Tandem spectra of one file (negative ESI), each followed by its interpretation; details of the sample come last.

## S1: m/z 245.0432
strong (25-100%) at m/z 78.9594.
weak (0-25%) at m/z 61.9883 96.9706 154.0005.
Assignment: [M-H]- of C6H15O8P; best candidate, uncertain: glycero-3-phospho-(1'-glycerol), O=P(O)(OCC(O)CO)OCC(O)CO. It comes off at 11.3 min. CE 53.
Chance of each structure for C6H15O8P [M-H]-: glycero-3-phospho-(1'-glycerol), O=P(O)(OCC(O)CO)OCC(O)CO, p=0.57; bis(1,3-dihydroxypropan-2-yl) hydrogen phosphate, O=P(O)(OC(CO)CO)OC(CO)CO, p=0.08; not listed, p=0.35
Annotated peaks: 78.9594 O3P-

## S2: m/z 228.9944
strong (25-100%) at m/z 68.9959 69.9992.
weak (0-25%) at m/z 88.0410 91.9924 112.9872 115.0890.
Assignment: Composition C4H3F6O4-; not identified further. A better scan would help confirm this. It comes off at 11.4 min. CE 53.
Annotated peaks: 68.9959 CF3-

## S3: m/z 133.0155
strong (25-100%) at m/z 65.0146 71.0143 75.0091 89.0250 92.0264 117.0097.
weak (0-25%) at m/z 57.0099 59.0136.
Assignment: Ion C4H5O5-, likely [M-H]- of C4H6O5; structure open. Some main peaks are unassigned, so the spectrum may be mixed. It comes off at 11.4 min. CE 53.

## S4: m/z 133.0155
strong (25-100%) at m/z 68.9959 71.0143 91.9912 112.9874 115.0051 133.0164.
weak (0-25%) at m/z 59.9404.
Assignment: Best ion formula, uncertain: C5HN4O-. A better scan would help confirm this. Some main peaks are unassigned, so the spectrum may be mixed. It comes off at 11.5 min. CE 53.

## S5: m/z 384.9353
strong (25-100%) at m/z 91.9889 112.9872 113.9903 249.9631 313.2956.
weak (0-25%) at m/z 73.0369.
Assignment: Likely inorganic or metal-containing ion. It comes off at 11.7 min. CE 53.

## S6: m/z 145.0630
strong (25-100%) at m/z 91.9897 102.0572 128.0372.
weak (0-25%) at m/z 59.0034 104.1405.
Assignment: Neutral losses: NH3 to 128.0372, HNCO to 102.0572. Formula: undetermined. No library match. It comes off at 11.8 min. CE 53.

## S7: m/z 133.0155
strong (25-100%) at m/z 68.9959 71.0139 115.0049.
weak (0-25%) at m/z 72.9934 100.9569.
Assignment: Best ion formula, uncertain: C5HN4O-. A better scan would help confirm this. It comes off at 11.9 min. CE 53.

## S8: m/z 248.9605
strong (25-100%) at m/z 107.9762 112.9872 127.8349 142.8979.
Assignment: Likely inorganic or metal-containing ion. It comes off at 12.0 min. CE 53.

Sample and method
Organism or sample type: Mus musculus
MS platform: Thermo Q Exactive Orbitrap
Treatment: vehicle (saline)
Material: duodenum intestinal content
Time: 4 h after injection
Sample metadata: chromatography: HILIC; Merck SeQuant ZIC-HILIC (150 x 2.1 mm, 5 µm); treatment group: Vehicle; sample source: Intestinal content
Study: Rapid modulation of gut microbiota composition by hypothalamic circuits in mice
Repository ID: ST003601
